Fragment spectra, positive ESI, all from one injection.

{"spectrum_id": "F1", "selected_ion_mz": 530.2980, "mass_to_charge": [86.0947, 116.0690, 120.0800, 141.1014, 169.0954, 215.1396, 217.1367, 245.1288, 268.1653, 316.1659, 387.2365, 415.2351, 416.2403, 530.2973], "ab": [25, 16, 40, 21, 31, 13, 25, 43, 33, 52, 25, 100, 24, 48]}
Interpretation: Best ion formula, uncertain: C27H40N5O6+. Eluted at 156 s.
Annotated peaks: 530.2973: precursor | 387.2365: C21H31N4O3+ | 316.1659: C19H24O4+• | 268.1653: C13H22N3O3+ | 169.0954: C6H11N5O+• | 141.1014: C7H13N2O+ | 120.0800: C8H10N+

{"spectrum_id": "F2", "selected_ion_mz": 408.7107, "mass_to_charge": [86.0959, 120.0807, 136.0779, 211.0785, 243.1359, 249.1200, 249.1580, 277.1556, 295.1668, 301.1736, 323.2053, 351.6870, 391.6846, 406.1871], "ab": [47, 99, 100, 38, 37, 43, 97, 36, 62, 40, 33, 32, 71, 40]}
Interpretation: Fragments with one fitting formula: 120.0807 C8H10N+, 86.0959 C5H12N+. Often a marker: 120.0807 (phenylalanine immonium), 86.0959 (leucine or isoleucine immonium); isomers are possible. No confident formula. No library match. Eluted at 157 s.

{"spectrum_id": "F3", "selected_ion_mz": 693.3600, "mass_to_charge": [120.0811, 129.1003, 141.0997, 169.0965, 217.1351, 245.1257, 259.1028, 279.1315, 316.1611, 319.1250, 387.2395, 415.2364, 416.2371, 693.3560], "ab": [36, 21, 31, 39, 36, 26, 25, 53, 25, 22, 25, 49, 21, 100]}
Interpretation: Likely formula C36H48N6O8 ([M+H]+, ion C36H49N6O8+). Eluted at 160 s.
Ranked candidates for C36H48N6O8 [M+H]+: 13% CC(NC(=O)C1CCCN1C(=O)C(N)Cc1ccccc1)C(=O)NC(C(=O)N1CCCC1C(=O)NC(Cc1ccc(O)cc1)C(=O)O)C(C)C (in silico) | 87% other
Annotated peaks: 693.3560: precursor | 415.2364: C27H31N2O2+ | 316.1611: C12H22N5O5+ | 279.1315: C12H17N5O3+• | 259.1028: C9H15N4O5+ | 169.0965: C8H13N2O2+ | 120.0811: C8H10N+

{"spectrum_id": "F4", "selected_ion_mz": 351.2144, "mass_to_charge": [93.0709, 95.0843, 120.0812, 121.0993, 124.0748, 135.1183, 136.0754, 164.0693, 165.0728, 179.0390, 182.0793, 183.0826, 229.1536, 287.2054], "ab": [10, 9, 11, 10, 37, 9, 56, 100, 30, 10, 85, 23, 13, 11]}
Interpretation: Fragments with one fitting formula: 136.0754 C8H10NO+. Often a marker: 136.0754 (tyrosine immonium); isomers are possible. No confident formula. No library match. Eluted at 165 s.

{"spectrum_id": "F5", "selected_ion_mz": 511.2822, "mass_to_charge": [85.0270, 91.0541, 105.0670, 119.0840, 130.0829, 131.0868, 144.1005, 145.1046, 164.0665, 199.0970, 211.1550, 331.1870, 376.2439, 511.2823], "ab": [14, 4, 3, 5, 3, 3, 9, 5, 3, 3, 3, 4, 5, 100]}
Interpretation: Fragments with one fitting formula: 91.0541 C7H7+. Often a marker: 91.0541 (benzyl or tropylium); isomers are possible. No confident formula. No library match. Eluted at 178 s.

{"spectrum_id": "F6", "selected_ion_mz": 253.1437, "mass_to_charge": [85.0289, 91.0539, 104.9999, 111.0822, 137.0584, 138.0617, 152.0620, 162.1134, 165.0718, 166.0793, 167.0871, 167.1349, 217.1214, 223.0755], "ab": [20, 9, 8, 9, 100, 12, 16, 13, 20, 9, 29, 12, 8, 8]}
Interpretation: Best ion formula, uncertain: C14H21O4+. Eluted at 179 s.
Ranked candidates for C14H20O4 [M+H]+: 7% 5-hydroxy-1-(4-hydroxy-3-methoxyphenyl)heptan-3-one, CCC(O)CC(=O)CCc1ccc(O)c(OC)c1 | 4% COc1cc(CCCCCCC(=O)O)ccc1O (in silico) | 89% other
Annotated peaks: 217.1214: C14H17O2+ (2 H2O lost) | 152.0620: C12H8+• | 137.0584: C8H9O2+ | 91.0539: C7H7+ | 85.0289: C4H5O2+

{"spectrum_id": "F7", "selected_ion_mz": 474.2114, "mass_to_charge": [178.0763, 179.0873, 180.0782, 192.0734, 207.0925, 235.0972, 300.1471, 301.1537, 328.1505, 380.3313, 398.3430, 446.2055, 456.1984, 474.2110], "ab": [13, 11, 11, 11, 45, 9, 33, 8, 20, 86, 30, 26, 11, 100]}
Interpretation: Best ion formula, uncertain: C24H29N5NaO4+. Eluted at 181 s.

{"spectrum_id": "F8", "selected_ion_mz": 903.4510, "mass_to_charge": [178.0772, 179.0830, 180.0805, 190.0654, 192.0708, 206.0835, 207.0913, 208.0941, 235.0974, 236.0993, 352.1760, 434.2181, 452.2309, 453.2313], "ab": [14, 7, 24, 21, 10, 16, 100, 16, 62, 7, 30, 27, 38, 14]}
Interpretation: Tentatively Valeryl-4-hydroxyvalsartan, CC(O)CCC(=O)N(Cc1ccc(-c2ccccc2-c2nn[nH]n2)cc1)C(C(=O)O)C(C)C or a related isomer (C24H29N5O4, [2M+H]+). This ion alone may not settle the call. Eluted at 182 s.
Annotated peaks: 434.2181: C24H28N5O3+ | 352.1760: C19H22N5O2+ | 235.0974: C14H11N4+ | 207.0913: C14H11N2+ | 206.0835: C14H10N2+• | 190.0654: C14H8N+ | 180.0805: C13H10N+ | 178.0772: C14H10+•

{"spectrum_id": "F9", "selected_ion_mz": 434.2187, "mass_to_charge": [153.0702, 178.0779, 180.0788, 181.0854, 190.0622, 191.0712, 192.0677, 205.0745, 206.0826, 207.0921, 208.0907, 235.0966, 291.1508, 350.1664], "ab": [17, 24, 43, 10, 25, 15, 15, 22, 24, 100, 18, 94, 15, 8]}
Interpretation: Best ion formula, uncertain: C24H28N5O3+. This ion alone may not settle the call. Eluted at 190 s.
Annotated peaks: 235.0966: C14H11N4+ | 206.0826: C14H10N2+• | 205.0745: C14H9N2+ | 192.0677: C13H8N2+• | 190.0622: C11H10O3+• | 181.0854: C10H13O3+ | 178.0779: C14H10+• | 153.0702: C12H9+

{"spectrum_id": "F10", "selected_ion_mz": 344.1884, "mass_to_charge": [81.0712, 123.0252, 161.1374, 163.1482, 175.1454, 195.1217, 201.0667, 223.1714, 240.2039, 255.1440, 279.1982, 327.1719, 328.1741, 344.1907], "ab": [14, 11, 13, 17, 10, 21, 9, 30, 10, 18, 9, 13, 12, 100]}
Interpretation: Fragments with one fitting formula: 163.1482 C12H19+. No confident formula. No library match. Eluted at 198 s.

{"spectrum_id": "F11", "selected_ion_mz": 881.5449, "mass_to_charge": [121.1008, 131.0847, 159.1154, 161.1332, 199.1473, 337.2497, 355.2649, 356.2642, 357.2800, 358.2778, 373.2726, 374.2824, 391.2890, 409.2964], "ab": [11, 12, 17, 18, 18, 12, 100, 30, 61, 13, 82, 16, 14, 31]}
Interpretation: Fragments with one fitting formula: 131.0847 C10H11+, 121.1008 C9H13+. No confident formula. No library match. Eluted at 205 s.

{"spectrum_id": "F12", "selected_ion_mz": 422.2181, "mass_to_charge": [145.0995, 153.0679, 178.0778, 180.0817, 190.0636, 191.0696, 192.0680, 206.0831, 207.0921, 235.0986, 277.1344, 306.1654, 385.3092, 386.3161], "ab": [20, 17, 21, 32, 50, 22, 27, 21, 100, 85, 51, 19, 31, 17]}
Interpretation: Composition C23H28N5O3+; not identified further. Eluted at 206 s.

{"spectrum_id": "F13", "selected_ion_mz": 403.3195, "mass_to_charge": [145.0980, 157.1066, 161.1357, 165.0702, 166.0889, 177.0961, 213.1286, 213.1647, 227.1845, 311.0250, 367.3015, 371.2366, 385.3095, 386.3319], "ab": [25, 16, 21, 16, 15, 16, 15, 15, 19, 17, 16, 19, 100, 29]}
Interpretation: Composition C26H43O3+; not identified further. A better scan would help confirm this. Much of the strong signal is not assigned to this ion. Eluted at 207 s.

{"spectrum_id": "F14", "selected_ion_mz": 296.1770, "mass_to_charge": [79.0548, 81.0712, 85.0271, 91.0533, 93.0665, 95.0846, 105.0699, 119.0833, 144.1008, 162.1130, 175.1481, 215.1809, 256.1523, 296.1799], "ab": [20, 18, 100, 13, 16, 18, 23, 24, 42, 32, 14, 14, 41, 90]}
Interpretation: Fragments with one fitting formula: 105.0699 C8H9+, 95.0846 C7H11+, 91.0533 C7H7+. No confident formula. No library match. Eluted at 217 s.

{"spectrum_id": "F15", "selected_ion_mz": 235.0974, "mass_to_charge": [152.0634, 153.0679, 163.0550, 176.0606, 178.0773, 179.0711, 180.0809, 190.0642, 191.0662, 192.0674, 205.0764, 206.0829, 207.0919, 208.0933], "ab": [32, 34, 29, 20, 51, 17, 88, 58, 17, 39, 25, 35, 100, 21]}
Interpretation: Likely formula C14H10N4 ([M+H]+, ion C14H11N4+). Eluted at 220 s.

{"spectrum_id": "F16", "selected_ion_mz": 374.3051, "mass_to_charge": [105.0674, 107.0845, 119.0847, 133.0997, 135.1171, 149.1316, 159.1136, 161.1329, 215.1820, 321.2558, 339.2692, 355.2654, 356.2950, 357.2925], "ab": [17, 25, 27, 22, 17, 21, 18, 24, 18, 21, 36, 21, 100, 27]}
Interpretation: Composition C24H40NO2+; not identified further. A better scan would help confirm this. Eluted at 224 s.

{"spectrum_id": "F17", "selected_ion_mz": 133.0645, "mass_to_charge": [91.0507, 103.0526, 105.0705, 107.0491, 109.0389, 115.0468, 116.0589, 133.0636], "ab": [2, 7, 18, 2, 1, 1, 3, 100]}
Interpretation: Composition C9H9O+; not identified further. Possibly formed in the source. Eluted at 227 s.

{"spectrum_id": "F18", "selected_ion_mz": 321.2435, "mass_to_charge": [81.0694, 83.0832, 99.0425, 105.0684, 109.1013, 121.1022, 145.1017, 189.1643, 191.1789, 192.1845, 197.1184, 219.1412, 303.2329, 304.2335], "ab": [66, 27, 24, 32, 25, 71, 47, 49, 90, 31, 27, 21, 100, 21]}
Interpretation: Mass differences fit H2O to 303.2329. Fragments with one fitting formula: 109.1013 C8H13+, 81.0694 C6H9+. No confident formula. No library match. Eluted at 229 s.

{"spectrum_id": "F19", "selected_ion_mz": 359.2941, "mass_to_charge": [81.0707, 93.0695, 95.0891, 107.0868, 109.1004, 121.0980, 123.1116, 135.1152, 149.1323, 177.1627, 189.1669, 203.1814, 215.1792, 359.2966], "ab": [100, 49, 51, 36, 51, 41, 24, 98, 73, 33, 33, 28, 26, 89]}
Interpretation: Fragments with one fitting formula: 149.1323 C11H17+, 109.1004 C8H13+, 93.0695 C7H9+. No confident formula. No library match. Eluted at 229 s.

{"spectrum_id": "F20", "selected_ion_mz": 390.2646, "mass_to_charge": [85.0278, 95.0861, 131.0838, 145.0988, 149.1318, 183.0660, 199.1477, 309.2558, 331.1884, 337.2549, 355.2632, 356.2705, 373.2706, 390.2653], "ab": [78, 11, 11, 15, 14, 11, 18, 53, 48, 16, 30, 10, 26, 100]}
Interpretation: Candidate ion formulas, none certain: C23H36NO4+ (score 0.59, explains 52%). If C23H36NO4+: fragments: 331.1884 C20H27O4+, 199.1477 C15H19+, 149.1318 C11H17+, 95.0861 C7H11+, 85.0278 C4H5O2+. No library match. Eluted at 233 s.

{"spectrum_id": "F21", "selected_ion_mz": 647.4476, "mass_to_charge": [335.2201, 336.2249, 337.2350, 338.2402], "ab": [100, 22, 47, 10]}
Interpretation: Best ion formula, uncertain: C36H64NaO8+. Eluted at 246 s.
Annotated peaks: 335.2201: C20H31O4+

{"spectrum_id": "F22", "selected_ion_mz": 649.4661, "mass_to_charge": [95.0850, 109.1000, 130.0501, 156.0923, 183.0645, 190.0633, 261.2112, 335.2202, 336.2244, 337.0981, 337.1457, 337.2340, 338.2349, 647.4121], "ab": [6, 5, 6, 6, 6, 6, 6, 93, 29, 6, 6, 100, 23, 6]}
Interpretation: Fragments with one fitting formula: 130.0501 C5H8NO3+, 95.0850 C7H11+. No confident formula. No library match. Eluted at 247 s.

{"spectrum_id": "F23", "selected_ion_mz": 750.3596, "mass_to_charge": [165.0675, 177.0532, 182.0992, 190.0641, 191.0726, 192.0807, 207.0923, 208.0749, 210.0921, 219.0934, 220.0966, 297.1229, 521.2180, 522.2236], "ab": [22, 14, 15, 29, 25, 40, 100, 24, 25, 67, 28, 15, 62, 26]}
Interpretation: No confident formula. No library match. Eluted at 248 s.

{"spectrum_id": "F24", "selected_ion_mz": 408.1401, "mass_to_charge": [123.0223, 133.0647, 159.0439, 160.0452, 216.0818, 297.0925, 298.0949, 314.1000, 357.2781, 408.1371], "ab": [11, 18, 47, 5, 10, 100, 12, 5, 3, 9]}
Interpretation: Likely formula C24H19F2NO3 ([M+H]+, ion C24H20F2NO3+). Eluted at 252 s.

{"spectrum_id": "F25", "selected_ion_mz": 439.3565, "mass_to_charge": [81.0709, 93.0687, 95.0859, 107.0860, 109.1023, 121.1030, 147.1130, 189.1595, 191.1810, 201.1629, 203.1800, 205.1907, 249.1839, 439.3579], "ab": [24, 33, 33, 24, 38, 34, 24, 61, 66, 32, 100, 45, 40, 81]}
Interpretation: Composition C30H47O2+; not identified further. Eluted at 252 s.

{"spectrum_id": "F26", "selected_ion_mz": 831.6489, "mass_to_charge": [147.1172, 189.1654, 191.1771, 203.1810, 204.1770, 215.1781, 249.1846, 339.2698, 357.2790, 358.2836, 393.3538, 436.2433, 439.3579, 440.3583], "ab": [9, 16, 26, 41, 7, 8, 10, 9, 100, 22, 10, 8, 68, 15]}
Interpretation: No confident formula. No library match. Eluted at 253 s.

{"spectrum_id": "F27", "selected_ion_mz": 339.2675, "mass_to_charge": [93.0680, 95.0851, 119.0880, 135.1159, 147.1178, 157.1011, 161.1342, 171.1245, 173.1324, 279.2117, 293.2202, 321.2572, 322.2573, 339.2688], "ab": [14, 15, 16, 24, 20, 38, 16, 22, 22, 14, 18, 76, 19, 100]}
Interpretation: Best ion formula, uncertain: C24H35O+. Eluted at 254 s.
Annotated peaks: 339.2688: precursor | 321.2572: C24H33+ (H2O lost) | 173.1324: C13H17+ | 157.1011: C12H13+ | 135.1159: C10H15+ | 95.0851: C7H11+

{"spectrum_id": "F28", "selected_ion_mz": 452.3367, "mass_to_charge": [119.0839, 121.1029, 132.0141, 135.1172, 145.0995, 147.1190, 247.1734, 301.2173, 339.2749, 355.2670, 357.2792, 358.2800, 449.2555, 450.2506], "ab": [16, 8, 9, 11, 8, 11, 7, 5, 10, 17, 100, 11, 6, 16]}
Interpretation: Likely formula C26H42O5 ([M+NH4]+, ion C26H46NO5+). Eluted at 256 s.

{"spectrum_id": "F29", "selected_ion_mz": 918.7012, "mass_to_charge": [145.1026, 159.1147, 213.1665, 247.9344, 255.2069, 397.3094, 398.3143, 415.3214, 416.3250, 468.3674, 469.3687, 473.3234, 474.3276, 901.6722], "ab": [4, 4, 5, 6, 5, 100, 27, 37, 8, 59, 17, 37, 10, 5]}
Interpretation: Best ion formula, uncertain: C54H96NO10+. This ion alone may not settle the call. Eluted at 261 s.
Annotated peaks: 901.6722: C54H93O10+ (NH3 lost) | 473.3234: C29H45O5+ | 468.3674: C27H50NO5+ | 415.3214: C30H41N+• | 397.3094: C27H41O2+

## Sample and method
Species: Homo sapiens
MS platform: maXis
Study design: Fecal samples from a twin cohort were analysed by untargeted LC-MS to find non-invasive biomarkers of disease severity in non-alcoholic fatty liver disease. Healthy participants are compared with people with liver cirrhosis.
Clinical group: healthy
Material: feces
Method: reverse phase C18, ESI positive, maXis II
Extract: methanol-water (1:1)
Study: twin study
